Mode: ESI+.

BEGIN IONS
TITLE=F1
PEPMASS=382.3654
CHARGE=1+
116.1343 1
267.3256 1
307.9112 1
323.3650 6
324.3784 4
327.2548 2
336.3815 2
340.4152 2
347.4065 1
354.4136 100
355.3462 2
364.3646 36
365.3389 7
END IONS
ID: The ion is C24H48NO2+. A better scan would help confirm this. Some main peaks are unassigned, so the spectrum may be mixed. Retention time: 34.3 min.

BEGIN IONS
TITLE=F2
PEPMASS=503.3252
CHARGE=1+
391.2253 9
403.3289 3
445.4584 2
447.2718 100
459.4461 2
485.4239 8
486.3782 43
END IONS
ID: The ion is C30H48O4P+. A better scan would help confirm this. Some main peaks are unassigned, so the spectrum may be mixed. Retention time: 34.4 min.

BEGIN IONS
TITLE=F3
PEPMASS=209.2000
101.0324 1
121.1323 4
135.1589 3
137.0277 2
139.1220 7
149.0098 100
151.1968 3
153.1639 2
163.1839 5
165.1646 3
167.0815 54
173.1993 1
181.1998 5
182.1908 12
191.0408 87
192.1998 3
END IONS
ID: The ion is C13H25N2+. A better scan would help confirm this. Some main peaks are unassigned, so the spectrum may be mixed. Retention time: 34.3 min.

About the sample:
Species: Homo sapiens
Instrument: LTQ Orbitrap Velos
Sample metadata: material: primary human microvascular endothelial cells; treatment: icMERS-CoV infection; time: 12 h; extract: MPLEx chloroform phase (lipids); method: lipidomics, positive mode, HSS T3 column, LTQ Orbitrap Velos
Title: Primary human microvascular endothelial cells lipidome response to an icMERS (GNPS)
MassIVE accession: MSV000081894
